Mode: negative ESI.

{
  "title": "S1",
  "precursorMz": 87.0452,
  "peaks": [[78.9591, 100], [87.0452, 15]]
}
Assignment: Tentative composition C4H7O2-. Some main peaks are unassigned, so the spectrum may be mixed. Retention time: 1118 s. Collision energy 40.

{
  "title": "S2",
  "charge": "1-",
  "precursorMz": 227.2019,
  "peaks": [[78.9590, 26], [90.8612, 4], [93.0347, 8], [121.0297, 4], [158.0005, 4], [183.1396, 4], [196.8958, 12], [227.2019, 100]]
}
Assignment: Tentative composition C14H27O2-. Retention time: 1118 s. Collision energy 40.

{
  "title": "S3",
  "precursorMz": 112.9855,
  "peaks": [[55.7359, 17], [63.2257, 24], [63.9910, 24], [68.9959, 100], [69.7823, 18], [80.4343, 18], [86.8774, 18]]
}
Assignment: Likely Trifluoroacetic acid, O=C(O)C(F)(F)F (C2HF3O2, [M-H]-). Some main peaks are unassigned, so the spectrum may be mixed. Retention time: 1119 s. Collision energy 40.

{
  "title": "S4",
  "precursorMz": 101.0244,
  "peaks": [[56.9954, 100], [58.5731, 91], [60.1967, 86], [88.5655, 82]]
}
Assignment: Ion formula C4H5O3-; adduct and structure open. A better scan would help confirm this. The spectrum may be mixed. Retention time: 1119 s. Collision energy 40.

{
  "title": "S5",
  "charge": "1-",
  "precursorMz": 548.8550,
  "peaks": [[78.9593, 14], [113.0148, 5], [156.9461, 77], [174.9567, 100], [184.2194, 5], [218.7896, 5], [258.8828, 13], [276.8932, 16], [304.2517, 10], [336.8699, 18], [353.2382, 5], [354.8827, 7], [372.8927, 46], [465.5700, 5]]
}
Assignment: Likely inorganic or metal-containing ion. The spectrum may be mixed. Retention time: 1119 s. Collision energy 40.

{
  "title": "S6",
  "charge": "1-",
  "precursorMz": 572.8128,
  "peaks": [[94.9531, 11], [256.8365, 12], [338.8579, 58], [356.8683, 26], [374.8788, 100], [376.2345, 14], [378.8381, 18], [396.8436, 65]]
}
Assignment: Likely inorganic or metal-containing ion. Retention time: 1120 s. Collision energy 40.

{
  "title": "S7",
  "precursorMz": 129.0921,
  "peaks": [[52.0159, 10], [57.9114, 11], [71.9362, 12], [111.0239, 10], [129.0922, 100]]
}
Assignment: Ion formula C7H13O2-; adduct and structure open. Retention time: 1122 s. Collision energy 40.

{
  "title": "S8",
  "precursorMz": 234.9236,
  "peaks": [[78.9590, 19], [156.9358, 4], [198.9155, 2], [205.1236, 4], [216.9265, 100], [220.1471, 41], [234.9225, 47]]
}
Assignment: Likely inorganic or metal-containing ion. The spectrum may be mixed. Retention time: 1122 s. Collision energy 40.

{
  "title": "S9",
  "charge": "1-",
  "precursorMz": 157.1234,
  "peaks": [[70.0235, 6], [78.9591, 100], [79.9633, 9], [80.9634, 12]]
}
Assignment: Tentative composition C9H17O2-. Some main peaks are unassigned, so the spectrum may be mixed. The spectrum may be mixed. Retention time: 1123 s. Collision energy 40.

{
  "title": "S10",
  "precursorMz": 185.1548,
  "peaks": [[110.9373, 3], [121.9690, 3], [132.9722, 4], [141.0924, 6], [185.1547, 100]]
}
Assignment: C11H21O2-; most likely C11H22O2 as [M-H]-. No structure assigned. Retention time: 1123 s. Collision energy 40.

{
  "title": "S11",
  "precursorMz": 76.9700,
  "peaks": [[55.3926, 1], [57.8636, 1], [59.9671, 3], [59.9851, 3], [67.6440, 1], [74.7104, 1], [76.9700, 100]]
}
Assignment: Likely inorganic or metal-containing ion. A better scan would help confirm this. Retention time: 1124 s. Collision energy 40.

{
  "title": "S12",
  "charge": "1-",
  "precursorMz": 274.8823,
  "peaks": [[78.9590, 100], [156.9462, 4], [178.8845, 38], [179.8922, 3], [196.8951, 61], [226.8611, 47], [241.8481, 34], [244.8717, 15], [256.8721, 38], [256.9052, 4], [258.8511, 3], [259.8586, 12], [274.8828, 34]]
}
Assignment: Likely inorganic or metal-containing ion. Retention time: 1124 s. Collision energy 40.

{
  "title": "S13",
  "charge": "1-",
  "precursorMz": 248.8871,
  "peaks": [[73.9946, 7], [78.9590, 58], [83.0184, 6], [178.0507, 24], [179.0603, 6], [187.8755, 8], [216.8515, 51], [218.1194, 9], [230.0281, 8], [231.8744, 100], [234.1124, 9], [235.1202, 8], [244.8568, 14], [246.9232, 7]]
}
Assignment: Likely inorganic or metal-containing ion. Retention time: 1124 s. Collision energy 40.

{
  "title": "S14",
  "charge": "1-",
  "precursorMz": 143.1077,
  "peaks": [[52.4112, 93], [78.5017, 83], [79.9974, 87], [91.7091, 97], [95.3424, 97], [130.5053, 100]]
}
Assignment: Ion formula C8H15O2-; adduct and structure open. A better scan would help confirm this. Some main peaks are unassigned, so the spectrum may be mixed. Retention time: 1124 s. Collision energy 40.

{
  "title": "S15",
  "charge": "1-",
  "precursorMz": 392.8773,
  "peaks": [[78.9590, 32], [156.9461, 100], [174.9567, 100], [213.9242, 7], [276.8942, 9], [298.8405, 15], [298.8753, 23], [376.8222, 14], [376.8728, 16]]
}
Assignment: Likely inorganic or metal-containing ion. Retention time: 1125 s. Collision energy 40.

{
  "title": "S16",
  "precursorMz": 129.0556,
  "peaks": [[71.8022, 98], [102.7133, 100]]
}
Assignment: Ion formula C6H9O3-; adduct and structure open. A better scan would help confirm this. The spectrum may be mixed. Retention time: 1125 s. Collision energy 40.

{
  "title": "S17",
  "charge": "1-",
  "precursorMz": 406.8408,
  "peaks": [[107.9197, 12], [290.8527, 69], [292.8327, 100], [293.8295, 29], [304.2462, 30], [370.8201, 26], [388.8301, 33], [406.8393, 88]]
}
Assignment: Likely inorganic or metal-containing ion. Retention time: 1125 s. Collision energy 40.

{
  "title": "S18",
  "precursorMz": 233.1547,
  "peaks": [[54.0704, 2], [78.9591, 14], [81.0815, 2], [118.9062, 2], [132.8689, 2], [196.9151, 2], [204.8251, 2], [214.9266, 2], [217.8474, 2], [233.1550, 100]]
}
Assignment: Tentative composition C15H21O2-. A better scan would help confirm this. Retention time: 1126 s. Collision energy 40.

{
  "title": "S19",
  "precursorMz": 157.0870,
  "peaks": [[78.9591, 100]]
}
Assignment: Tentative composition C8H13O3-. A better scan would help confirm this. Some main peaks are unassigned, so the spectrum may be mixed. The spectrum may be mixed. Retention time: 1127 s. Collision energy 40.

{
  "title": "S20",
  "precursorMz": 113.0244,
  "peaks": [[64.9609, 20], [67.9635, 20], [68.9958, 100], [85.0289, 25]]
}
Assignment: C5H5O3-; most likely C5H6O3 as [M-H]-. No structure assigned. Some main peaks are unassigned, so the spectrum may be mixed. The spectrum may be mixed. Retention time: 1127 s. Collision energy 40.

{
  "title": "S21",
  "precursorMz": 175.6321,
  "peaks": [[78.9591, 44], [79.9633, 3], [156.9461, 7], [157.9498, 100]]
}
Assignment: Likely inorganic or metal-containing ion. The spectrum may be mixed. Retention time: 1128 s. Collision energy 40.

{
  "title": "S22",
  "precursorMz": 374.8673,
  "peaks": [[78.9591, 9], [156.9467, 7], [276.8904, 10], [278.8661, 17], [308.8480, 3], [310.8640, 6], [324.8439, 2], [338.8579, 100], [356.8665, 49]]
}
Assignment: Likely inorganic or metal-containing ion. The spectrum may be mixed. Retention time: 1128 s. Collision energy 40.

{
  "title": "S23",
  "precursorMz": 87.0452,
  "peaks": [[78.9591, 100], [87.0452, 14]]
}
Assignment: Tentative composition C4H7O2-. Some main peaks are unassigned, so the spectrum may be mixed. Retention time: 1129 s. Collision energy 40.

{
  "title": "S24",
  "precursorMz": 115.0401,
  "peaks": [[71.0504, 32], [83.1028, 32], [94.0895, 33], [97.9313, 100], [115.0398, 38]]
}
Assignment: C5H7O3-; most likely C5H8O3 as [M-H]-. No structure assigned. The spectrum may be mixed. Retention time: 1129 s. Collision energy 40.

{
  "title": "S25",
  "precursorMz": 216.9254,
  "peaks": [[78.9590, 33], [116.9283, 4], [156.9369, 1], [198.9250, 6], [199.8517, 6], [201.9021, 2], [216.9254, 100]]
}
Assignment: Likely inorganic or metal-containing ion. Retention time: 1129 s. Collision energy 40.

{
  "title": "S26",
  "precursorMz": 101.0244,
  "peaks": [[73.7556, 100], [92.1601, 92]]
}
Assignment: Ion formula C4H5O3-; adduct and structure open. A better scan would help confirm this. The spectrum may be mixed. Retention time: 1130 s. Collision energy 40.

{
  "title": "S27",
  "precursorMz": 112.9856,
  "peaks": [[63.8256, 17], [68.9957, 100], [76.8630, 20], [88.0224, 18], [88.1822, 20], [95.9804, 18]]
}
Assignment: [M-H]- of C2HF3O2; best candidate, uncertain: Trifluoroacetic acid, O=C(O)C(F)(F)F. Likely class: Carboxylic acids and derivatives. Retention time: 1130 s. Collision energy 40.
Annotated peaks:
68.9957 CF3- (loss of CO2)
Candidates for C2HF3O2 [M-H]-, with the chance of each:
Trifluoroacetic acid, O=C(O)C(F)(F)F: 0.65
2,2-difluoro-2-hydroxyacetyl fluoride, O=C(F)C(O)(F)F: 0.07
3,3,4-trifluorodioxetane, FC1OOC1(F)F: 0.05
something else: 0.23

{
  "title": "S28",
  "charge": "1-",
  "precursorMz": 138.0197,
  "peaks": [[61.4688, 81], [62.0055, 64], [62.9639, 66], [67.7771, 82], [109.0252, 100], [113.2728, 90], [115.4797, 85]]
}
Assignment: Tentative composition C6H4NO3-. Some main peaks are unassigned, so the spectrum may be mixed. Retention time: 1130 s. Collision energy 40.

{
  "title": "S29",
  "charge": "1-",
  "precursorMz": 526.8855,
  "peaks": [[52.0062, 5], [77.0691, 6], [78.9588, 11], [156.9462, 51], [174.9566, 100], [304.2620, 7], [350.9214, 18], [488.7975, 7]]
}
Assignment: Likely inorganic or metal-containing ion. Retention time: 1130 s. Collision energy 40.

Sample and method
Acquired on: Thermo Q Exactive HF-X Orbitrap
Study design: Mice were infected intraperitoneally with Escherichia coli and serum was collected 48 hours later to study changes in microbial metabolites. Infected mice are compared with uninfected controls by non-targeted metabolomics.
This injection: method: negative ion data-dependent MS/MS; run type: pooled QC; chromatography: HILIC; SeQuant ZIC- pHILIC (150 x 2.1mm,5um); material: Blood (serum)
Study: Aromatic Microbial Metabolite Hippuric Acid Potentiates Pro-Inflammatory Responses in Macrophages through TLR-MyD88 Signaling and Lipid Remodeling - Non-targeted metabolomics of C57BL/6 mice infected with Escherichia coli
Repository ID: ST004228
